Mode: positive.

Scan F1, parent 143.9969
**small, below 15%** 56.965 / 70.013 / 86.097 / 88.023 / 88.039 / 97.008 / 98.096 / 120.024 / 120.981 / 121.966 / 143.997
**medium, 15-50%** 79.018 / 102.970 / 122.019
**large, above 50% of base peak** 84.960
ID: Fragments with one fitting formula: 79.018 C5H3O+. No formula scored well. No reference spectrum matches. Elutes at 2.9 min.

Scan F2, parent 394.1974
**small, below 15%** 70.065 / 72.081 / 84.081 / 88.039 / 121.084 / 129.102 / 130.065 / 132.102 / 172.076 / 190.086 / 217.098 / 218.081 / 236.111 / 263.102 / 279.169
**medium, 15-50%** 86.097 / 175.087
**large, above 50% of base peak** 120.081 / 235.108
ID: Ion C19H28N3O6+, likely [M+H]+ of C19H27N3O6; structure open. Class: Polypeptides. Elutes at 3.0 min.
Peak assignments: 263.102: C13H15N2O4+ | 235.108: C12H15N2O3+ | 217.098: C12H13N2O2+ | 190.086: C11H12NO2+ | 175.087: C10H11N2O+ | 172.076: C11H10NO+ | 132.102: C6H14NO2+ | 130.065: C9H8N+ | 120.081: C8H10N+ | 86.097: C5H12N+ | 72.081: C4H10N+ | 70.065: C4H8N+
Possible structures for C19H27N3O6 [M+H]+ (probability): Asp-Phe-Leu, CC(C)CC(NC(=O)C(Cc1ccccc1)NC(=O)C(N)CC(=O)O)C(=O)O: 30% | Asp-Phe-Ile, CCC(C)C(NC(=O)C(Cc1ccccc1)NC(=O)C(N)CC(=O)O)C(=O)O: 18% | something else: 52%

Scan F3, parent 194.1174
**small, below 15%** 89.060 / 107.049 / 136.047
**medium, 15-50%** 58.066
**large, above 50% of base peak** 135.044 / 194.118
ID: [M]+ of C11H16NO2; best candidate, uncertain: (4-carboxyphenyl)methyl-trimethylazanium, C[N+](C)(C)Cc1ccc(C(=O)O)cc1. Elutes at 3.1 min.
Peak assignments: 194.118: C11H16NO2+ precursor | 135.044: C8H7O2+ (loss of C3H9N) | 107.049: C7H7O+ (loss of C4H9NO) | 58.066: C3H8N+
Possible structures for C11H16NO2 [M]+ (probability): (4-carboxyphenyl)methyl-trimethylazanium, C[N+](C)(C)Cc1ccc(C(=O)O)cc1: 58% | (3-carboxyphenyl)methyl-trimethylazanium, C[N+](C)(C)Cc1cccc(C(=O)O)c1: 6% | something else: 36%

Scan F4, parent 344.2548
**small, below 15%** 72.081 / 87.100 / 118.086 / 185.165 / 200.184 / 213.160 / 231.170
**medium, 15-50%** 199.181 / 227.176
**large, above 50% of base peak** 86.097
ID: Tentatively Leu-Ile-Val, CCC(C)C(NC(=O)C(N)CC(C)C)C(=O)NC(C(=O)O)C(C)C or a related isomer (C17H33N3O4, [M+H]+). Elutes at 2.9 min.
Peak assignments: 231.170: C11H23N2O3+ | 227.176: C12H23N2O2+ | 199.181: C11H23N2O+ | 185.165: C10H21N2O+ | 86.097: C5H12N+ | 72.081: C4H10N+
Possible structures for C17H33N3O4 [M+H]+ (probability): Ile-Ile-Val, CCC(C)C(N)C(=O)NC(C(=O)NC(C(=O)O)C(C)C)C(C)CC: 18% | Leu-Ile-Val, CCC(C)C(NC(=O)C(N)CC(C)C)C(=O)NC(C(=O)O)C(C)C: 7% | Ile-Leu-Val, CCC(C)C(N)C(=O)NC(CC(C)C)C(=O)NC(C(=O)O)C(C)C: 7% | Leu-Leu-Val, CC(C)CC(N)C(=O)NC(CC(C)C)C(=O)NC(C(=O)O)C(C)C: 5% | something else: 63%

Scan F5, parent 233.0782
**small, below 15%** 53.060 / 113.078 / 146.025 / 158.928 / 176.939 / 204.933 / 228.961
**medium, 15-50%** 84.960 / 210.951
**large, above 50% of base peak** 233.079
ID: Ion formula probably C11H14NaO4+. Elutes at 3.4 min.

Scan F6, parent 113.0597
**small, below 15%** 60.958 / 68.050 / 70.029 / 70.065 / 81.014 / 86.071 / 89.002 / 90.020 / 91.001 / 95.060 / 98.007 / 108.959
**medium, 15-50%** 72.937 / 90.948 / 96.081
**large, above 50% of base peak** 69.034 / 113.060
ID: [M+H-H2O]+ of C6H10O3; best candidate, uncertain: (Hydroxyethyl)methacrylate, C=C(C)C(=O)OCCO. Elutes at 2.8 min.

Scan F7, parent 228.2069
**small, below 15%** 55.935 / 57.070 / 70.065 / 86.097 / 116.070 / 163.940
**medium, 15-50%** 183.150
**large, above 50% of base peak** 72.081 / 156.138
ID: Ion formula probably C12H26N3O+. Elutes at 3.2 min.
Peak assignments: 183.150: C10H19N2O+ (loss of C2H7N) | 156.138: C9H18NO+ (loss of C3H8N2) | 86.097: C5H12N+ | 72.081: C4H10N+ | 70.065: C4H8N+

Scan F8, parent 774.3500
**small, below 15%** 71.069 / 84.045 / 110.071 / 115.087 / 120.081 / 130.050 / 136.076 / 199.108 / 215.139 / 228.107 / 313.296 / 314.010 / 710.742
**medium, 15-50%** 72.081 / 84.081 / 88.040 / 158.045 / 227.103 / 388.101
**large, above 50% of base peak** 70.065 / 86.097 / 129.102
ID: Ion C32H52N7O15+, likely [M+H]+ of C32H51N7O15; structure open. A better scan would help confirm this. Elutes at 3.3 min.
Peak assignments: 388.101: C15H14N7O6+ | 314.010: C6H8N3O12+ | 313.296: C17H37N4O+ | 215.139: C10H19N2O3+ | 199.108: C9H15N2O3+ | 158.045: C6H8NO4+ | 136.076: C8H10NO+ | 130.050: C5H8NO3+ | 129.102: C6H13N2O+ | 120.081: C8H10N+ | 115.087: C5H11N2O+ | 110.071: C5H8N3+ | 88.040: C3H6NO2+ | 86.097: C5H12N+ | 84.081: C5H10N+ | 84.045: C4H6NO+ | 72.081: C4H10N+ | 70.065: C4H8N+

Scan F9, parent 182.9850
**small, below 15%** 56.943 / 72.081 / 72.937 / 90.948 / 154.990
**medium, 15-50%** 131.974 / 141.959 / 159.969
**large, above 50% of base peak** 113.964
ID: Likely inorganic or metal-containing ion. Elutes at 3.4 min.

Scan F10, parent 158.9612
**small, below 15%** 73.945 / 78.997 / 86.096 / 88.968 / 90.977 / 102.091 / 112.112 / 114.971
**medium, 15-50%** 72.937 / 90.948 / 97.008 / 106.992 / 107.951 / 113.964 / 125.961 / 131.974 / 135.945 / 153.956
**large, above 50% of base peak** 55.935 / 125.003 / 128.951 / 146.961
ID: Likely inorganic or metal-containing ion. Elutes at 3.1 min.

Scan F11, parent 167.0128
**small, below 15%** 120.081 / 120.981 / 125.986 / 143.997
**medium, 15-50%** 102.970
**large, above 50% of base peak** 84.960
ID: Likely inorganic or metal-containing ion. Elutes at 3.2 min.

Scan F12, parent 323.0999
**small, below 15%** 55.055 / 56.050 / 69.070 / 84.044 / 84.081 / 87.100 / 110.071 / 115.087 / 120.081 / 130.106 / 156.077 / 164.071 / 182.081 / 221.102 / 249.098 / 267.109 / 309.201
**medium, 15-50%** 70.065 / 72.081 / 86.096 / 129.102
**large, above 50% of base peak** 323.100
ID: Ion C16H16N2NaO4+, likely [M+Na]+ of C16H16N2O4; structure open. Another ion of the same compound would help confirm this. Elutes at 2.8 min.
Peak assignments: 323.100: C16H16N2NaO4+ precursor | 182.081: C9H12NO3+ | 164.071: C9H10NO2+ | 120.081: C8H10N+ | 84.081: C5H10N+ | 84.044: C4H6NO+ | 72.081: C4H10N+ | 70.065: C4H8N+ | 55.055: C4H7+

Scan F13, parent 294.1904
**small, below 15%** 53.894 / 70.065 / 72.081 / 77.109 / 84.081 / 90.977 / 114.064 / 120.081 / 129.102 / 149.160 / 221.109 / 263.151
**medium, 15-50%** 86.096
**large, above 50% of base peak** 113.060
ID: Fragments with one fitting formula: 129.102 C6H13N2O+, 120.081 C8H10N+, 86.096 C5H12N+, 84.081 C5H10N+, 70.065 C4H8N+. Formula candidates: C13H28NO6+ (64% of fragment height). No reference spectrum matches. Elutes at 3.1 min.

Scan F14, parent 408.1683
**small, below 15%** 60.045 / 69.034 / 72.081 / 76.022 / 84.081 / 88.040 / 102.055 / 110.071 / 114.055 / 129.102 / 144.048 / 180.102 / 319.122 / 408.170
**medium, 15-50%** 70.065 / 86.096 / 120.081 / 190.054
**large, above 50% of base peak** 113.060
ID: Formula candidates: C17H30NO8S+ (85% of fragment height). If C17H30NO8S+: main product ions: 190.054 C7H12NO3S+, 180.102 C10H14NO2+, 144.048 C6H10NOS+, 120.081 C8H10N+, 114.055 C5H8NO2+, 113.060 C6H9O2+, 86.096 C5H12N+, 84.081 C5H10N+, 76.022 C2H6NS+, 72.081 C4H10N+, 70.065 C4H8N+. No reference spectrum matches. Elutes at 3.2 min.

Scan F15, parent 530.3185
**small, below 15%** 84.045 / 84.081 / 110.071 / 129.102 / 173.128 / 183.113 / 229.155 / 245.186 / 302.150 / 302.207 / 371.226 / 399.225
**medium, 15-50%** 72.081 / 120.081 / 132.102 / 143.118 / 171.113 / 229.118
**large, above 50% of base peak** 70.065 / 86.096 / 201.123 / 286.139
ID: Tentatively CCC(C)C(N)C(=O)NCC(=O)NC(CC(=O)O)C(=O)NC(CC(C)C)C(=O)NC(C(=O)O)C(C)CC or a related isomer (C24H43N5O8, [M+H]+). A better scan would help confirm this. Elutes at 3.3 min.
Peak assignments: 302.207: C14H28N3O4+ | 286.139: C12H20N3O5+ | 245.186: C12H25N2O3+ | 229.155: C11H21N2O3+ | 229.118: C10H17N2O4+ | 201.123: C9H17N2O3+ | 183.113: C9H15N2O2+ | 173.128: C8H17N2O2+ | 171.113: C8H15N2O2+ | 143.118: C7H15N2O+ | 132.102: C6H14NO2+ | 129.102: C6H13N2O+ | 120.081: C8H10N+ | 110.071: C5H8N3+ | 86.096: C5H12N+ | 84.081: C5H10N+ | 84.045: C4H6NO+ | 72.081: C4H10N+ | 70.065: C4H8N+

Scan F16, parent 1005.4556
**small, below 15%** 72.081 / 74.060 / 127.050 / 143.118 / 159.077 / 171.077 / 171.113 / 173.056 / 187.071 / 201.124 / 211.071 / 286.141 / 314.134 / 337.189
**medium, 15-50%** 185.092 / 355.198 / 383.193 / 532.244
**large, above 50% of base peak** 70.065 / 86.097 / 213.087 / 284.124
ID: Fragments with one fitting formula: 173.056 C6H9N2O4+, 171.113 C8H15N2O2+, 171.077 C7H11N2O3+, 143.118 C7H15N2O+, 127.050 C5H7N2O2+, 86.097 C5H12N+, 74.060 C3H8NO+, 72.081 C4H10N+, 70.065 C4H8N+. No formula scored well. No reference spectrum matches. Elutes at 3.0 min.

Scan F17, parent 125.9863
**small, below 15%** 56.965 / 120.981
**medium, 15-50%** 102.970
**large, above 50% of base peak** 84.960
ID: Probably not a sample metabolite as such: calcium adduct ion, CaC3H4NO2+. Elutes at 2.8 min.

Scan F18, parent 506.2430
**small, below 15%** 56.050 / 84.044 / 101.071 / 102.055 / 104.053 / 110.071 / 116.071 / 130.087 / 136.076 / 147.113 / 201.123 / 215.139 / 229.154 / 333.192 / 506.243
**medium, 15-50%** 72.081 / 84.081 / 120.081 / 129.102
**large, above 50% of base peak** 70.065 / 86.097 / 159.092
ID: Fragments with one fitting formula: 159.092 C10H11N2+, 147.113 C6H15N2O2+, 136.076 C8H10NO+, 130.087 C6H12NO2+, 129.102 C6H13N2O+, 120.081 C8H10N+, 116.071 C5H10NO2+, 110.071 C5H8N3+, 102.055 C4H8NO2+, 101.071 C4H9N2O+, 86.097 C5H12N+, 84.081 C5H10N+, 84.044 C4H6NO+, 72.081 C4H10N+, 70.065 C4H8N+, 56.050 C3H6N+. Formula candidates: C32H32N3O3+ (89% of fragment height); C24H36N5O5S+ (100% of fragment height). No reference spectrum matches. Elutes at 2.9 min.

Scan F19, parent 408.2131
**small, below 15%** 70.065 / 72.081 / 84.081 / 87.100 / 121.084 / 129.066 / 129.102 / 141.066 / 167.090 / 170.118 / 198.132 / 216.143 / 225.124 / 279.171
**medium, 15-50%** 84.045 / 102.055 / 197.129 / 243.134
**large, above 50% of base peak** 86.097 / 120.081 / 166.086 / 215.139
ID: Tentatively Glu-Ile-Phe, CCC(C)C(NC(=O)C(N)CCC(=O)O)C(=O)NC(Cc1ccccc1)C(=O)O or a related isomer (C20H29N3O6, [M+H]+). Elutes at 2.9 min.
Peak assignments: 243.134: C11H19N2O4+ | 225.124: C11H17N2O3+ | 215.139: C10H19N2O3+ | 197.129: C10H17N2O2+ | 170.118: C9H16NO2+ | 166.086: C9H12NO2+ | 141.066: C6H9N2O2+ | 129.102: C6H13N2O+ | 129.066: C5H9N2O2+ | 120.081: C8H10N+ | 102.055: C4H8NO2+ | 86.097: C5H12N+ | 84.081: C5H10N+ | 84.045: C4H6NO+ | 72.081: C4H10N+ | 70.065: C4H8N+
Possible structures for C20H29N3O6 [M+H]+ (probability): Glu-Leu-Phe, CC(C)CC(NC(=O)C(N)CCC(=O)O)C(=O)NC(Cc1ccccc1)C(=O)O: 30% | Glu-Ile-Phe, CCC(C)C(NC(=O)C(N)CCC(=O)O)C(=O)NC(Cc1ccccc1)C(=O)O: 28% | something else: 42%

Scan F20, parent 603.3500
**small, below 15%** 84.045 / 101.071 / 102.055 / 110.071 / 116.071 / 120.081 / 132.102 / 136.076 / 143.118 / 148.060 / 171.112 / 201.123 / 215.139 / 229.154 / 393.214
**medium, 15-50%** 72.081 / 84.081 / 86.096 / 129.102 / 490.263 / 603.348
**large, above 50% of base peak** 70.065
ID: Fragments with one fitting formula: 171.112 C8H15N2O2+, 148.060 C5H10NO4+, 143.118 C7H15N2O+, 136.076 C8H10NO+, 129.102 C6H13N2O+, 120.081 C8H10N+, 110.071 C5H8N3+, 102.055 C4H8NO2+, 101.071 C4H9N2O+, 86.096 C5H12N+, 84.081 C5H10N+, 84.045 C4H6NO+, 72.081 C4H10N+, 70.065 C4H8N+. Formula candidates: C30H47N6O7+ (95% of fragment height). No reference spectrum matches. Elutes at 3.1 min.

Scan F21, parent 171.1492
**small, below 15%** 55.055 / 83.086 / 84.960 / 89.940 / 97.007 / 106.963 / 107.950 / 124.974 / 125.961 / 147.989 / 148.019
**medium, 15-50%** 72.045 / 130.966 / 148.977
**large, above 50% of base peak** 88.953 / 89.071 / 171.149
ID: Composition C9H19N2O+; not identified further. Elutes at 3.2 min.

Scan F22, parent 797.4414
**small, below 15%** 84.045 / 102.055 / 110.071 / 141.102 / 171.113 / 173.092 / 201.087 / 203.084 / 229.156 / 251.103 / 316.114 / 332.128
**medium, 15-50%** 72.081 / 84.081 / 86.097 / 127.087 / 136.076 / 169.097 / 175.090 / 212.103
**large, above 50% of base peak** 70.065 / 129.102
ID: Fragments with one fitting formula: 171.113 C8H15N2O2+, 169.097 C8H13N2O2+, 141.102 C7H13N2O+, 136.076 C8H10NO+, 129.102 C6H13N2O+, 127.087 C6H11N2O+, 102.055 C4H8NO2+, 86.097 C5H12N+, 84.081 C5H10N+, 84.045 C4H6NO+, 72.081 C4H10N+, 70.065 C4H8N+. No formula scored well. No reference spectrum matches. Elutes at 3.0 min.

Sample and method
Species: Homo sapiens
MS platform: Q Exactive
Preparation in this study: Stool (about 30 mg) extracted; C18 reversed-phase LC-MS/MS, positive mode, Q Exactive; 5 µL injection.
This injection: clinical group: inflammatory bowel disease; method: C18 reversed-phase, positive mode, Q Exactive; material: feces
Title: SEED - Hyperbaric
Keywords: stool
Accession: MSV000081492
